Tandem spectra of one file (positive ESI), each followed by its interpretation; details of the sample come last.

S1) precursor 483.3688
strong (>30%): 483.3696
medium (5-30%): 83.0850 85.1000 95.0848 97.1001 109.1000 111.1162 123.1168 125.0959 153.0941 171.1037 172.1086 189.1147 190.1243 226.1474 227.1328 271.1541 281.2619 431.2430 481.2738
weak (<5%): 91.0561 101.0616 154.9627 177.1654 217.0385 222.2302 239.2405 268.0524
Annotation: Ion formula probably C28H51O6+. Another ion of the same compound would help confirm this. Retention 445 s.

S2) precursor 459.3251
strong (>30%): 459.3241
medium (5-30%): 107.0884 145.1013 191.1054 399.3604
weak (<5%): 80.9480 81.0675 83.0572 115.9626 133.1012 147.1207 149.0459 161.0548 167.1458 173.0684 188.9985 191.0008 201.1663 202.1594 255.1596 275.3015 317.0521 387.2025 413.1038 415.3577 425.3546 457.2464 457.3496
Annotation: Ion formula probably C30H44NaO2+. Another ion of the same compound would help confirm this. Retention 463 s.

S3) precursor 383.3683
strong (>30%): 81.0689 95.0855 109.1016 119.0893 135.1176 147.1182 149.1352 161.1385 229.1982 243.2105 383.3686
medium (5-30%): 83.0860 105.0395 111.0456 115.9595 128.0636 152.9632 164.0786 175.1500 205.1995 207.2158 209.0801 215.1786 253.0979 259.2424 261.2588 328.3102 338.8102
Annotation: Composition C28H47+; not identified further. Retention 461 s.

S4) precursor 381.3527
strong (>30%): 81.0702 [C6H9+] 145.1033 159.1174 [C12H15+] 381.3544 [precursor]
medium (5-30%): 85.1012 [C6H13+] 93.0712 [C7H9+] 95.0860 [C7H11+] 97.1002 [C7H13+] 105.0697 [C8H9+] 107.0860 [C8H11+] 109.0986 119.0853 [C9H11+] 125.1344 131.0875 133.1008 [C10H13+] 143.0837 147.1160 [C11H15+] 148.1231 161.1346 187.1500 199.1485 [C15H19+] 213.1647 [C16H21+] 233.2290 255.2104 [C19H27+]
weak (<5%): 121.1025 [C9H13+] 123.1202 174.1450 247.2436 [C18H31+]
Annotation: Likely formula C28H48O2 ([M+H-2H2O]+, ion C28H45+). Class: Steroids and steroid derivatives. (p = 0.79). Retention 468 s.
Possible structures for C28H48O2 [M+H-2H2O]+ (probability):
  0.10 CC(C)C(C)CCC(C)C1CCC2C3C(O)C=C4CC(O)CCC4(C)C3CCC12C
  0.90 not listed

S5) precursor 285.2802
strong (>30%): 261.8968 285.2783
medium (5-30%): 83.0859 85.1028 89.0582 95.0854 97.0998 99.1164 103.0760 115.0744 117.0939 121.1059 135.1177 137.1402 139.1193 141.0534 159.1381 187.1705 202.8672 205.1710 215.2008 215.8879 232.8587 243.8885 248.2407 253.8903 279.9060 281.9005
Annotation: Composition C18H37O2+; not identified further. Much of the strong signal is not assigned to this ion. Retention 471 s.

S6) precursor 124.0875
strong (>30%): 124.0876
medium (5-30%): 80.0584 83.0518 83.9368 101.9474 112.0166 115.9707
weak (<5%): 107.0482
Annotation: Ion formula probably C6H10N3+. This scan alone may not settle the call. Retention 449 s.

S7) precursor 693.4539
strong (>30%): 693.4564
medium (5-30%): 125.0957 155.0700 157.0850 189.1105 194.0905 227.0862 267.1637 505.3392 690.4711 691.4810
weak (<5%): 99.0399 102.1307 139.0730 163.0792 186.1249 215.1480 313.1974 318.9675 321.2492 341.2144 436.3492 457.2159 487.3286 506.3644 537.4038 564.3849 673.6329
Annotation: Composition C37H66NaO10+; not identified further. This scan alone may not settle the call. Retention 473 s.

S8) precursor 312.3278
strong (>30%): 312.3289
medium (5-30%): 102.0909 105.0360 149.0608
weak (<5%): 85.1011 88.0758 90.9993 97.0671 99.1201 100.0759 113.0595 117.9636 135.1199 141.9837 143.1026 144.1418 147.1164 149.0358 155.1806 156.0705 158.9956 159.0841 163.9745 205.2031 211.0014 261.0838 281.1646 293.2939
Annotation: Ion formula probably C20H42NO+. This scan alone may not settle the call. Retention 482 s.

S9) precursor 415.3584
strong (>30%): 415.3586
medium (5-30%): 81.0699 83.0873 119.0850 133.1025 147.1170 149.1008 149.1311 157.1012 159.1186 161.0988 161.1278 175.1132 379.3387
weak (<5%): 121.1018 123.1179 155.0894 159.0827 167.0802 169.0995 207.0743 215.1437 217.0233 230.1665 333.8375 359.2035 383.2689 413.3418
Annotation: Composition C28H47O2+; not identified further. Retention 483 s.

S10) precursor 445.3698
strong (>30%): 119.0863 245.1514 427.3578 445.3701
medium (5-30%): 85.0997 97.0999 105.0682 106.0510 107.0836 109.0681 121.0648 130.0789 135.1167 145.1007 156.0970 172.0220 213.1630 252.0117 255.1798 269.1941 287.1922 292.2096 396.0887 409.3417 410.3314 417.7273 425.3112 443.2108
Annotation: Composition C29H49O3+; not identified further. Much of the strong signal is not assigned to this ion. Retention 455 s.

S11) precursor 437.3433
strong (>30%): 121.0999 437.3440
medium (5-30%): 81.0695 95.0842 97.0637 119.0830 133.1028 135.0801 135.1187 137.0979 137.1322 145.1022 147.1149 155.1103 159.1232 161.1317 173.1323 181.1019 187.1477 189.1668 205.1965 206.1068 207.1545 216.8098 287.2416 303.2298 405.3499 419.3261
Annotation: Ion formula probably C30H45O2+. This scan alone may not settle the call. Retention 463 s.

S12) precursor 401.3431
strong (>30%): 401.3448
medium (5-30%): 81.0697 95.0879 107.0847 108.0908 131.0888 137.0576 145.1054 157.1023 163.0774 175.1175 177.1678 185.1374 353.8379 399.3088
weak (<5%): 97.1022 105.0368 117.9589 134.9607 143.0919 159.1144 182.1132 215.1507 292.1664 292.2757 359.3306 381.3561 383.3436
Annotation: Ion formula probably C27H45O2+. Retention 466 s.

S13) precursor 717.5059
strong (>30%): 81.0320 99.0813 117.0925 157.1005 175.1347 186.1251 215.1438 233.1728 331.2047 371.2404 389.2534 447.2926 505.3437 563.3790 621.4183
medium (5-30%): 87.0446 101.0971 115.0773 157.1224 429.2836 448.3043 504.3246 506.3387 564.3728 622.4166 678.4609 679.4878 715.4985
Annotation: Small ions: 101.0971 C6H13O+, 99.0813 C6H11O+, 87.0446 C4H7O2+. Formula: undetermined. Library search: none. Retention 485 s.

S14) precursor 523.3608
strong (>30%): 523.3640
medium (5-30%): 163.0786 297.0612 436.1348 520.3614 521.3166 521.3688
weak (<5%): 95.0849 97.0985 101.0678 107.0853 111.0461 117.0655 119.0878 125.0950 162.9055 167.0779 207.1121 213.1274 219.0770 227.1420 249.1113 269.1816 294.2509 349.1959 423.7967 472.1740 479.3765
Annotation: Ion formula probably C28H52NaO7+. This scan alone may not settle the call. Retention 445 s.

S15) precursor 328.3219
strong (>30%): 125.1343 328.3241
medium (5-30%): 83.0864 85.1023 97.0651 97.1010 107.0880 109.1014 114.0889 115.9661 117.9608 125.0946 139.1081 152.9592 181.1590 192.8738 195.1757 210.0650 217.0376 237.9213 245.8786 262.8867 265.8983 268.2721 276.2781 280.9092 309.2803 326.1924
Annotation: Ion formula probably C20H42NO2+. Retention 447 s.

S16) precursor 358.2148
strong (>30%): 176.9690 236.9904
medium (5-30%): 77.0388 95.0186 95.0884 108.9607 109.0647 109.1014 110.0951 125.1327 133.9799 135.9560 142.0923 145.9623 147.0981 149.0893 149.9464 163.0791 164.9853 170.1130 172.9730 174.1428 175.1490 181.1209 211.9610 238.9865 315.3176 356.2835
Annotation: Small ions: 125.1327 C9H17+, 109.1014 C8H13+, 77.0388 C6H5+. Formula: undetermined. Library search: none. Retention 479 s.

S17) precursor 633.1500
strong (>30%): 633.1469 [precursor]
medium (5-30%): 81.0697 [C6H9+] 99.0826 109.1009 [C8H13+] 117.0705 [C9H9+] 118.0797 121.0643 [C8H9O+] 139.0744 142.0695 [C7H12NS+] 147.1165 [C11H15+] 171.1368 197.1207 [C14H15N+•] 225.0569 227.1102 239.1778 263.1228 286.0315 295.1161 [C19H19OS+] 297.0789 333.2119 337.1034 343.0107 355.0711 579.4495 613.4971 629.4511 631.4048 631.4425
Annotation: Ion formula probably C33H31Cl2N4O3S+. This scan alone may not settle the call. (p = 0.72). Retention 476 s.

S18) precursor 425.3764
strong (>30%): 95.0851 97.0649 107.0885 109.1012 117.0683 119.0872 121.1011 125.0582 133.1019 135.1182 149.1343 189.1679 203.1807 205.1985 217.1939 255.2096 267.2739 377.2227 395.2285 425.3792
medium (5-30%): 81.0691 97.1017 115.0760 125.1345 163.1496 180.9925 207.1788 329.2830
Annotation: Composition C30H49O+; not identified further. This scan alone may not settle the call. Much of the strong signal is not assigned to this ion. Retention 475 s.

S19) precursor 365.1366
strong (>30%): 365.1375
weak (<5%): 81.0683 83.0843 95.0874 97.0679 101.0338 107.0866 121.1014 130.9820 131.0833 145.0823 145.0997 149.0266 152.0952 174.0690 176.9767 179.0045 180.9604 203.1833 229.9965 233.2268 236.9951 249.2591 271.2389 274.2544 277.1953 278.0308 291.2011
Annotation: Ion formula probably C20H22NaO5+. Retention 452 s.

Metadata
Organism or sample type: Homo sapiens
MS platform: maXis
Recent antibiotic use: <1 week
Material: stool
Extract: ethanol extraction
Dataset: CMI - UVA Fecal Metabolomics 10.11.2018
